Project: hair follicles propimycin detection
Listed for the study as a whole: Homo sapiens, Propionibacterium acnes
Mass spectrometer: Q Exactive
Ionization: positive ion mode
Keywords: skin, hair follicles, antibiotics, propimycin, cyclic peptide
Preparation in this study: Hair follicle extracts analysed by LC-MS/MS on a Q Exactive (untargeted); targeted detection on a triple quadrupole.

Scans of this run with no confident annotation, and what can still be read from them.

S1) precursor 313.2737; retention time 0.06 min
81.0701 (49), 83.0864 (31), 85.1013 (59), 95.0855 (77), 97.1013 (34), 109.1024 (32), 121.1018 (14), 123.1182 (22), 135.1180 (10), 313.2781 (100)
Candidate ion formulas, none certain: C19H37O3+, score 0.72. Under C19H37O3+: fragments: 97.1013 C7H13+, 95.0855 C7H11+, 85.1013 C6H13+, 83.0864 C6H11+, 81.0701 C6H9+. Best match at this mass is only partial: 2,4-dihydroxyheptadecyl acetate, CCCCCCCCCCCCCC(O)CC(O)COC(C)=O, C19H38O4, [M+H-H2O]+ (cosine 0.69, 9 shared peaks).

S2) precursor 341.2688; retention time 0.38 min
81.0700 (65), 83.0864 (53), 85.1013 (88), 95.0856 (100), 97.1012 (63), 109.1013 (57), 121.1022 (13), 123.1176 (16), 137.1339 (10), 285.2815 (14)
Candidate ion formulas, none certain: C20H37O4+, score 0.82. Top candidate: [M+H]+ of C20H36O4. Under C20H37O4+: peaks explained: 109.1013 C8H13+, 97.1012 C7H13+, 95.0856 C7H11+, 85.1013 C6H13+, 83.0864 C6H11+, 81.0700 C6H9+.

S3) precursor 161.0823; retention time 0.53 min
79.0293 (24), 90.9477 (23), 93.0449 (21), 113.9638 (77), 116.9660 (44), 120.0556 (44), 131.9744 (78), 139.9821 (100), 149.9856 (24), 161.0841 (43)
Ion formula C8H9N4+; adduct and structure open. This scan alone may not settle the call. Much of the strong signal is not assigned to this ion.

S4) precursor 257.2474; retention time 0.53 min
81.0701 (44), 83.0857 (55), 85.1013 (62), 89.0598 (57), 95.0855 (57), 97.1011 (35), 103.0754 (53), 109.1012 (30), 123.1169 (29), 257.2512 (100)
Fragments with one fitting formula: 103.0754 C5H11O2+, 97.1011 C7H13+, 89.0598 C4H9O2+, 85.1013 C6H13+, 83.0857 C6H11+. Possible markers: 89.0598 (polyethylene glycol unit).

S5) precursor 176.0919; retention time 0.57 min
88.0758 (42, C4H10NO+ loss of C3H4O3), 117.0546 (7, C5H9O3+ loss of C2H5NO), 128.9507 (25), 130.0863 (100, C6H12NO2+ loss of CH2O2), 131.0899 (8), 134.0811 (36, C5H12NO3+ loss of C2H2O), 135.9453 (11), 146.9613 (25), 153.9558 (11), 176.0924 (10, precursor)
Ion formula probably C7H14NO4+. This spectrum alone may not be enough to confirm it.

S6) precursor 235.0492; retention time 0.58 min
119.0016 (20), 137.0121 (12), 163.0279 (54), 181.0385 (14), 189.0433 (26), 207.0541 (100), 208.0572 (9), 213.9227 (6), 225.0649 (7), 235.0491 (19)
Likely metal adduct ion.

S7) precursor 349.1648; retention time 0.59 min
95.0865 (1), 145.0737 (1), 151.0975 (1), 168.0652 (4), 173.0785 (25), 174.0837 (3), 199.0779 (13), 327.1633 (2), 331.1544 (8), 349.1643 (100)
Precursor loses H2O to 331.1544.

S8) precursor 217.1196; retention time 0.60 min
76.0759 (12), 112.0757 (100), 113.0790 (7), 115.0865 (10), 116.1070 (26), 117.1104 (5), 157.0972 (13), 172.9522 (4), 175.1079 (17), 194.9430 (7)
Precursor loses C2H2O to 175.1079. Fragments with one fitting formula: 157.0972 C7H13N2O2+, 116.1070 C6H14NO+, 115.0865 C5H11N2O+, 112.0757 C6H10NO+, 76.0759 C3H10NO+.
